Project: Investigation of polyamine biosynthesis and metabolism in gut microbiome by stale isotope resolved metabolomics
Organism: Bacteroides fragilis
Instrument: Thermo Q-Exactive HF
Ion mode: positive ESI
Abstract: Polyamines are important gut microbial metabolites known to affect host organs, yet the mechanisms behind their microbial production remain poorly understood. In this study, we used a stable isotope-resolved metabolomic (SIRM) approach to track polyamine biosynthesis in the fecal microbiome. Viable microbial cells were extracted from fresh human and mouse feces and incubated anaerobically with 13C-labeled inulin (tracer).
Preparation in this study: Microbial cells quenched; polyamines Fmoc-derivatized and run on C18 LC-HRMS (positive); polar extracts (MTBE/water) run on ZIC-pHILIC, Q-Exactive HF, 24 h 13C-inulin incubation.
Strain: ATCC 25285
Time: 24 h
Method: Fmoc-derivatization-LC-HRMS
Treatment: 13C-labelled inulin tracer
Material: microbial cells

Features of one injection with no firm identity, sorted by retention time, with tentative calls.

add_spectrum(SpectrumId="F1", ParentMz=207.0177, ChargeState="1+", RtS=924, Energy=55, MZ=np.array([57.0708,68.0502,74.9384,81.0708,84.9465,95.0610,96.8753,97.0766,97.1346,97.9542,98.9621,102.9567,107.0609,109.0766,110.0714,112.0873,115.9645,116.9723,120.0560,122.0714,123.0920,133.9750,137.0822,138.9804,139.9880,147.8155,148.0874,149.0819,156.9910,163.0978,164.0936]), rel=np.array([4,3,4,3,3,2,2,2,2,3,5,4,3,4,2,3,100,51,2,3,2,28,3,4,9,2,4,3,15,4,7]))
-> Likely inorganic or metal-containing ion. Confidence 0.80.

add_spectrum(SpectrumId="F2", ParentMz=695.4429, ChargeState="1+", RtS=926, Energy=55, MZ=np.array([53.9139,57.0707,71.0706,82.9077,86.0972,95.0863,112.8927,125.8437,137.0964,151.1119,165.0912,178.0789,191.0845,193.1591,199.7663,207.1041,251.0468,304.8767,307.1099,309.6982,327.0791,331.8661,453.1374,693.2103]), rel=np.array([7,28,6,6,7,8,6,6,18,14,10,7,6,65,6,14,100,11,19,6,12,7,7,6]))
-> By mass alone: 137.0964 C9H13O+, 95.0863 C7H11+, 86.0972 C5H12N+.

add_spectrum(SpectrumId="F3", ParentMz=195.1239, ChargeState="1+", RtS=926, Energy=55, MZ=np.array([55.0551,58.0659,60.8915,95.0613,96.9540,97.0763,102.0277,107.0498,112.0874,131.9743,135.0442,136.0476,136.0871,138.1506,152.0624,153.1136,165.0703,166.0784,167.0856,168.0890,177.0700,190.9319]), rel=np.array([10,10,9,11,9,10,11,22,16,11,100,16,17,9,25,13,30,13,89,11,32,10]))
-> By mass alone: 112.0874 C5H10N3+, 97.0763 C5H9N2+, 95.0613 C5H7N2+. The spectrum may be mixed.

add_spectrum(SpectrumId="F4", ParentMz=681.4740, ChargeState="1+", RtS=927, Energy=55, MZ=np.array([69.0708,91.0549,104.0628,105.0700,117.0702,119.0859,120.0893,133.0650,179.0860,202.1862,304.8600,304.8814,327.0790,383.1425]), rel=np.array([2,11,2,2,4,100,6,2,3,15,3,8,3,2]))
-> By mass alone: 119.0859 C9H11+, 91.0549 C7H7+.

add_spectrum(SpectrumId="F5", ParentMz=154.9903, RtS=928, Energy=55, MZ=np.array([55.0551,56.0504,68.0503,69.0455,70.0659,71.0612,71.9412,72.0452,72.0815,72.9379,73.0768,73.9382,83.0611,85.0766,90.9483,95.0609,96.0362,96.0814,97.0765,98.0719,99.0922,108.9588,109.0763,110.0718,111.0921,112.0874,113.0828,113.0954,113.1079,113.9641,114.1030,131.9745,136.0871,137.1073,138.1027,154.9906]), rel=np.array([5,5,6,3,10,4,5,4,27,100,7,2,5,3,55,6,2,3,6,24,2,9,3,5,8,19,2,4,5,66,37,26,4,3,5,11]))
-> No confident match or formula.

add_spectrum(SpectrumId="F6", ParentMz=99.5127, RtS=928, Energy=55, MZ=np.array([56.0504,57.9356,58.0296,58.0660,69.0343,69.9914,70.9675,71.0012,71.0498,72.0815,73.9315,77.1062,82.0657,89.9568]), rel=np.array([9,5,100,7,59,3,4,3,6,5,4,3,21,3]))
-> No confident match or formula. The spectrum may be mixed.

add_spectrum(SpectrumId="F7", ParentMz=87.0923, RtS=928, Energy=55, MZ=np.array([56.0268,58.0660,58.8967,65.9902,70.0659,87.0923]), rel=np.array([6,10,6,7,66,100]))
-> Neutral losses: NH3 to 70.0659. By mass alone: 70.0659 C4H8N+. Possible markers: 70.0659 (proline immonium).

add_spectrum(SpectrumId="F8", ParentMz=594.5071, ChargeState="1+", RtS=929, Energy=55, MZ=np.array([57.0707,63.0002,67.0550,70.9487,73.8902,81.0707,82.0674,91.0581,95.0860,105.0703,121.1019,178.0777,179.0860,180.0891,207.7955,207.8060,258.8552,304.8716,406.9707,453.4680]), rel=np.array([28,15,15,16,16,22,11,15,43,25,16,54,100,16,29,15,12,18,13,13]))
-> The ion is C34H69NNaO5+. Another ion of the same compound would help confirm this.

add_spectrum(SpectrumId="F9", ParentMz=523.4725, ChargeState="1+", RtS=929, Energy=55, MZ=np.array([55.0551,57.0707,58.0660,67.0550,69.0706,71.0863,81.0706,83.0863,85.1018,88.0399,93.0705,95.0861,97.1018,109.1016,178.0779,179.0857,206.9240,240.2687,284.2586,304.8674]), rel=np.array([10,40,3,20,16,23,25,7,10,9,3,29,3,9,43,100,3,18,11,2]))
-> Tentative composition C33H63O4+. This spectrum alone may not be enough to confirm it.

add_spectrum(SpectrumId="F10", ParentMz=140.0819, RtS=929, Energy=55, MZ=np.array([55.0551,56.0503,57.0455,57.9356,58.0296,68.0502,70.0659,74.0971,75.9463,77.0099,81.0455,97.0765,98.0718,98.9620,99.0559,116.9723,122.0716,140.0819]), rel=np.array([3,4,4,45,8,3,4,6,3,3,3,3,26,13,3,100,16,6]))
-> C6H10N3O+; most likely C6H9N3O as [M+H]+. No structure assigned. Much of the strong signal is not assigned to this ion. The spectrum may be mixed.

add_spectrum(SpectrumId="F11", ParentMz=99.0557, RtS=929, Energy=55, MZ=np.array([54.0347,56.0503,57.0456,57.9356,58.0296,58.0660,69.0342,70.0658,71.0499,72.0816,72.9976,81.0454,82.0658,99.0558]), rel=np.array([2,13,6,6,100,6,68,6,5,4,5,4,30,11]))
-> Tentative composition C4H7N2O+. Confidence 0.89. The spectrum may be mixed.
Assigned peaks: 56.0503 = C3H6N+ (HNCO lost) | 57.0456 = C2H5N2+ (C2H2O lost) | 58.0296 = C2H4NO+ (C2H3N lost) | 81.0454 = C4H5N2+ (H2O lost) | 99.0558 = C4H7N2O+ (precursor)

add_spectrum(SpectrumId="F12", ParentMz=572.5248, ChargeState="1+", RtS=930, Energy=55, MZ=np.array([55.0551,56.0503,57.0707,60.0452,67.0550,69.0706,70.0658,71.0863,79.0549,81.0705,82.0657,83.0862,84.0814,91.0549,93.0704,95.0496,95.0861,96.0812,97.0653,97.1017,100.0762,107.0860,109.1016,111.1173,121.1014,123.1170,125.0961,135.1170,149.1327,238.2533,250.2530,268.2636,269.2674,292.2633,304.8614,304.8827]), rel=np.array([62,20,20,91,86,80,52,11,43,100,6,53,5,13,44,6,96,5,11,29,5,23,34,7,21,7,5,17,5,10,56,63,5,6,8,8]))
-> Likely the lipid Cer 34:0;O4 (C34H69NO5, [M+H]+). Confidence 0.71.
Assigned peaks: 55.0551 = C4H7+ | 56.0503 = C3H6N+ | 57.0707 = C4H9+ | 60.0452 = C2H6NO+ | 67.0550 = C5H7+ | 69.0706 = C5H9+ | 70.0658 = C4H8N+ | 71.0863 = C5H11+ | 79.0549 = C6H7+ | 81.0705 = C6H9+ | 82.0657 = C5H8N+ | 83.0862 = C6H11+ | 84.0814 = C5H10N+ | 91.0549 = C7H7+ | 93.0704 = C7H9+ | 95.0496 = C6H7O+ | 95.0861 = C7H11+ | 96.0812 = C6H10N+ | 97.0653 = C6H9O+ | 97.1017 = C7H13+ | 100.0762 = C5H10NO+ | 107.0860 = C8H11+ | 109.1016 = C8H13+ | 111.1173 = C8H15+ | 121.1014 = C9H13+ | 123.1170 = C9H15+ | 125.0961 = C8H13O+ | 135.1170 = C10H15+ | 149.1327 = C11H17+ | 238.2533 = C16H32N+

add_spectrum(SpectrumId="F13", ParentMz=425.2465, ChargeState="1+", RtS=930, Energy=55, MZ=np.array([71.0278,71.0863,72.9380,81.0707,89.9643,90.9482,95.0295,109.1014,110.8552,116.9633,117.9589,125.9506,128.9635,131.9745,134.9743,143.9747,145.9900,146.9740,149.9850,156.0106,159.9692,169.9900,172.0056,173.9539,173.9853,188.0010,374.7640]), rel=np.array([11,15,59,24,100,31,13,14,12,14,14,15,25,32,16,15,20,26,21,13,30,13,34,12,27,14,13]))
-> By mass alone: 109.1014 C8H13+, 81.0707 C6H9+, 71.0863 C5H11+.

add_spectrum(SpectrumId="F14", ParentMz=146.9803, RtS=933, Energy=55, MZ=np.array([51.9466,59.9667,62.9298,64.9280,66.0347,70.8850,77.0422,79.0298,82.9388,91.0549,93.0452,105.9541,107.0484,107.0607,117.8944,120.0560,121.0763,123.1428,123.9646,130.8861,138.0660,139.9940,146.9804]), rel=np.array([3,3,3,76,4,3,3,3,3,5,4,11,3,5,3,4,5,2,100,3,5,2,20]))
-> Reads as magnesium adduct ion (MgC2H4N2O2Cl+). Confidence 0.69.

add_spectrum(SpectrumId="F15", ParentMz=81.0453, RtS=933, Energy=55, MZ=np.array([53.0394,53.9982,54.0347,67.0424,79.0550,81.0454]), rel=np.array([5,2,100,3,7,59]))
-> Neutral losses: HCN to 54.0347.

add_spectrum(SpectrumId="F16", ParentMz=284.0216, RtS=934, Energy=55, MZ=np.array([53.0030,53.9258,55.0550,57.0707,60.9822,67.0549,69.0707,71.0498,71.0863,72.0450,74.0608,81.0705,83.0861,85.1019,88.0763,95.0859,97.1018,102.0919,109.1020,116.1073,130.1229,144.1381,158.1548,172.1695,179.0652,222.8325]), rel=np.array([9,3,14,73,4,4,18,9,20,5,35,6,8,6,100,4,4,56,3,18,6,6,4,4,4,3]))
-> By mass alone: 83.0861 C6H11+, 81.0705 C6H9+, 74.0608 C3H8NO+, 72.0450 C3H6NO+, 71.0863 C5H11+, 71.0498 C4H7O+, 69.0707 C5H9+. The spectrum may be mixed.
